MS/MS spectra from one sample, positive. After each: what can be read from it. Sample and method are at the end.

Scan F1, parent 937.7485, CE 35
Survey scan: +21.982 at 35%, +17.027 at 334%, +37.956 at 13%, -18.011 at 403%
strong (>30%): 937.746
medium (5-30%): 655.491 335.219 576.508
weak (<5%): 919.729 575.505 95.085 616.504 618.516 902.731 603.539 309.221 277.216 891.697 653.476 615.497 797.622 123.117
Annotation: Tentative composition C57H102NaO8+. It comes off at 611 s.
Assigned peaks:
- 95.085 = C7H11+
- 123.117 = C9H15+
- 277.216 = C18H29O2+
- 309.221 = C22H29O+
- 335.219 = C18H32NaO4+
- 575.505 = C37H67O4+
- 653.476 = C39H66NaO6+
- 937.746 = precursor

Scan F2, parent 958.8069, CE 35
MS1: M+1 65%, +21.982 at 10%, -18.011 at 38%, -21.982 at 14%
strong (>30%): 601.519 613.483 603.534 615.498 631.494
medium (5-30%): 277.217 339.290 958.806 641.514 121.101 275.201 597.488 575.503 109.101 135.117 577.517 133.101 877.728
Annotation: Likely formula C59H104O8 ([M+NH4]+, ion C59H108NO8+). Class: Glycerolipids. Estimated probability 0.87. It comes off at 611 s.
Assigned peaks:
- 109.101 = C8H13+
- 121.101 = C9H13+
- 135.117 = C10H15+
- 275.201 = C18H27O2+
- 277.217 = C18H29O2+
- 339.290 = C21H39O3+
- 575.503 = C37H67O4+
- 577.517 = C37H69O4+
- 597.488 = C39H65O4+
- 601.519 = C39H69O4+
- 603.534 = C39H71O4+
- 613.483 = C39H65O5+
- 615.498 = C39H67O5+
- 631.494 = C39H67O6+
- 641.514 = C41H69O5+
- 877.728 = C57H97O6+
- 958.806 = precursor

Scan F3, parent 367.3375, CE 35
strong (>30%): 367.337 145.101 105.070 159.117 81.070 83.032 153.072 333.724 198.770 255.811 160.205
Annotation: Tentative composition C27H43+. A better scan would help confirm this. It comes off at 610 s.

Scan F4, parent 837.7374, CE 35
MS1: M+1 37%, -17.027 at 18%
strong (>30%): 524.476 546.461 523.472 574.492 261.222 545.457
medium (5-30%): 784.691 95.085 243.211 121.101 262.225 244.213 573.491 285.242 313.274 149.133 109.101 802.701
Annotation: The ion is C51H98NO7+. What was isolated is the M+1 isotope of that ion. It comes off at 610 s.

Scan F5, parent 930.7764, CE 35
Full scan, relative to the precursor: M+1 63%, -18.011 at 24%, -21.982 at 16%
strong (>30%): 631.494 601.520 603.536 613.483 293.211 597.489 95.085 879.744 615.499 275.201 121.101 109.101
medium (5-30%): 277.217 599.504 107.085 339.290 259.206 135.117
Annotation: Tentative composition C57H104NO8+. It comes off at 612 s.
Assigned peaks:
- 95.085 = C7H11+
- 107.085 = C8H11+
- 109.101 = C8H13+
- 121.101 = C9H13+
- 135.117 = C10H15+
- 259.206 = C18H27O+
- 275.201 = C18H27O2+
- 277.217 = C18H29O2+
- 293.211 = C18H29O3+
- 339.290 = C21H39O3+
- 597.489 = C39H65O4+
- 599.504 = C39H67O4+
- 601.520 = C39H69O4+
- 603.536 = C39H71O4+
- 613.483 = C39H65O5+
- 615.499 = C39H67O5+
- 631.494 = C39H67O6+

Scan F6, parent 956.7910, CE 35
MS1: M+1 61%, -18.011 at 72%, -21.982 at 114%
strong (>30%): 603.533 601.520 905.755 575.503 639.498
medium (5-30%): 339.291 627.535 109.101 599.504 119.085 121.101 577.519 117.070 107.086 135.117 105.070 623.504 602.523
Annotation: Tentative composition C59H106NO8+. Estimated probability 0.73. It comes off at 611 s.
Assigned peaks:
- 105.070 = C8H9+
- 107.086 = C8H11+
- 109.101 = C8H13+
- 117.070 = C9H9+
- 119.085 = C9H11+
- 121.101 = C9H13+
- 135.117 = C10H15+
- 339.291 = C24H37N+•
- 575.503 = C37H67O4+
- 577.519 = C37H69O4+
- 599.504 = C39H67O4+
- 601.520 = C39H69O4+
- 603.533 = C39H71O4+
- 623.504 = C41H67O4+
- 627.535 = C41H71O4+
- 639.498 = C41H67O5+

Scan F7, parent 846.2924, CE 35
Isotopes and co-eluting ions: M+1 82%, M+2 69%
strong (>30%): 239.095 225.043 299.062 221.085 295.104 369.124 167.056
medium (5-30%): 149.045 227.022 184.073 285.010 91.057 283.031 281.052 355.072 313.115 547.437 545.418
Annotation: Likely siloxane background ion. Estimated probability 0.95. It comes off at 609 s.

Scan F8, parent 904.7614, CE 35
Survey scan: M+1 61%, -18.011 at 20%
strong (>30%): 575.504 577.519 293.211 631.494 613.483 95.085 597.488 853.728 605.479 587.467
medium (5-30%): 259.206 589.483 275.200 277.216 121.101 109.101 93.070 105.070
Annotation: Tentative composition C55H102NO8+. It comes off at 610 s.
Assigned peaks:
- 93.070 = C7H9+
- 95.085 = C7H11+
- 105.070 = C8H9+
- 109.101 = C8H13+
- 121.101 = C9H13+
- 259.206 = C18H27O+
- 275.200 = C18H27O2+
- 277.216 = C18H29O2+
- 293.211 = C18H29O3+
- 575.504 = C37H67O4+
- 577.519 = C37H69O4+
- 587.467 = C37H63O5+
- 589.483 = C37H65O5+
- 605.479 = C37H65O6+
- 631.494 = C39H67O6+

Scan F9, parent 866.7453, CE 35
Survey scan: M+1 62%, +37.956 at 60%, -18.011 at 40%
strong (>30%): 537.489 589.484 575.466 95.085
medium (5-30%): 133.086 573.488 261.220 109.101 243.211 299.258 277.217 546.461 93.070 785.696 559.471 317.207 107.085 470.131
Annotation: Tentative composition C52H100NO8+. It comes off at 609 s.
Assigned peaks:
- 93.070 = C7H9+
- 95.085 = C7H11+
- 107.085 = C8H11+
- 109.101 = C8H13+
- 243.211 = C18H27+
- 277.217 = C18H29O2+
- 299.258 = C18H35O3+
- 537.489 = C34H65O4+

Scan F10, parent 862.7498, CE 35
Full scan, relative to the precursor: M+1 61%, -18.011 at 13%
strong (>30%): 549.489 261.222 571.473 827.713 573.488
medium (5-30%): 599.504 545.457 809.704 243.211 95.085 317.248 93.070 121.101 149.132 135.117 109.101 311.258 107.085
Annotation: Likely formula C53H96O7 ([M+NH4]+, ion C53H100NO7+). Class: Glycerolipids. Estimated probability 0.97. It comes off at 611 s.
Assigned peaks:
- 93.070 = C7H9+
- 95.085 = C7H11+
- 107.085 = C8H11+
- 109.101 = C8H13+
- 121.101 = C9H13+
- 135.117 = C10H15+
- 149.132 = C11H17+
- 243.211 = C18H27+
- 261.222 = C18H29O+
- 311.258 = C19H35O3+
- 317.248 = C21H33O2+
- 545.457 = C35H61O4+
- 549.489 = C35H65O4+
- 573.488 = C37H65O4+
- 809.704 = C53H93O5+
- 827.713 = C53H95O6+

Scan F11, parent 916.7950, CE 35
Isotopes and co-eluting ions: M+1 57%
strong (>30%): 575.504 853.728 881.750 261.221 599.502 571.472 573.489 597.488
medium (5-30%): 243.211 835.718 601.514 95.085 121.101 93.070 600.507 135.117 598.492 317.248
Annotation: Likely formula C57H102O7 ([M+NH4]+, ion C57H106NO7+). Class: Glycerolipids. Estimated probability 0.87. It comes off at 609 s.
Assigned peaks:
- 93.070 = C7H9+
- 95.085 = C7H11+
- 121.101 = C9H13+
- 135.117 = C10H15+
- 243.211 = C18H27+
- 261.221 = C18H29O+
- 317.248 = C21H33O2+
- 571.472 = C37H63O4+
- 573.489 = C37H65O4+
- 575.504 = C37H67O4+
- 599.502 = C39H67O4+
- 835.718 = C55H95O5+
- 853.728 = C55H97O6+

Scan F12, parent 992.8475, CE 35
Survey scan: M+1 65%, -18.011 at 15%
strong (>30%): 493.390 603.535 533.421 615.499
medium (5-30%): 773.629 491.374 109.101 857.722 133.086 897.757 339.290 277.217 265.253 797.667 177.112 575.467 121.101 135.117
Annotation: Fragments with one fitting formula: 135.117 C10H15+, 121.101 C9H13+, 109.101 C8H13+. Formula: undetermined. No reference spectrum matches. It comes off at 610 s.

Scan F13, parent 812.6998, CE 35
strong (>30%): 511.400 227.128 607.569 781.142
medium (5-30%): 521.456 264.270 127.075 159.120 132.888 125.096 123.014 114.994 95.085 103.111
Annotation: A weak lead: HexCer 42:0;O3, C48H95NO9, [M+H-H2O]+. Estimated probability 0.66. It comes off at 610 s.
Assigned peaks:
- 95.085 = C7H11+
- 103.111 = C6H15O+
- 125.096 = C8H13O+
- 127.075 = C7H11O2+
- 227.128 = C12H19O4+
- 264.270 = C18H34N+
- 511.400 = C30H55O6+
- 521.456 = C33H61O4+

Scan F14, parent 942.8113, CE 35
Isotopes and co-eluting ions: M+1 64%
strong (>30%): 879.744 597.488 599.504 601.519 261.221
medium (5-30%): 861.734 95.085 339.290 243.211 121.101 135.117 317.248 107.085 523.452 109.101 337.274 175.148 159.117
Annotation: Likely formula C59H104O7 ([M+NH4]+, ion C59H108NO7+). Estimated probability 0.82. It comes off at 609 s.
Assigned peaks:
- 95.085 = C7H11+
- 107.085 = C8H11+
- 109.101 = C8H13+
- 121.101 = C9H13+
- 135.117 = C10H15+
- 159.117 = C12H15+
- 175.148 = C13H19+
- 243.211 = C18H27+
- 261.221 = C18H29O+
- 317.248 = C21H33O2+
- 337.274 = C21H37O3+
- 339.290 = C21H39O3+
- 523.452 = C36H59O2+
- 597.488 = C39H65O4+
- 599.504 = C39H67O4+
- 601.519 = C39H69O4+
- 861.734 = C57H97O5+
- 879.744 = C57H99O6+

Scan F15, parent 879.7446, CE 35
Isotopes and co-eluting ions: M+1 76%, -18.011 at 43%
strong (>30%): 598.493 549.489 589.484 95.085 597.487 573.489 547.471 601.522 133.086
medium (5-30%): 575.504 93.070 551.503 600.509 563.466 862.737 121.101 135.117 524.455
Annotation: The ion is C57H99O6+. Estimated probability 0.92. It comes off at 611 s.
Assigned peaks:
- 93.070 = C7H9+
- 95.085 = C7H11+
- 121.101 = C9H13+
- 135.117 = C10H15+
- 547.471 = C35H63O4+
- 549.489 = C35H65O4+
- 551.503 = C35H67O4+
- 563.466 = C35H63O5+
- 573.489 = C37H65O4+
- 575.504 = C37H67O4+
- 589.484 = C37H65O5+
- 597.487 = C39H65O4+
- 600.509 = C39H68O4+•

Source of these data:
Organism or sample type: Homo sapiens
MS platform: Obitrap ID-X Tribrid
Sample metadata: time: 2-10 days (fresh, pre-placement); clinical group: deceased body donor; decomposition stage: Fresh; method: reversed-phase C18, positive ESI, lipidomics; material: tibial bone
Data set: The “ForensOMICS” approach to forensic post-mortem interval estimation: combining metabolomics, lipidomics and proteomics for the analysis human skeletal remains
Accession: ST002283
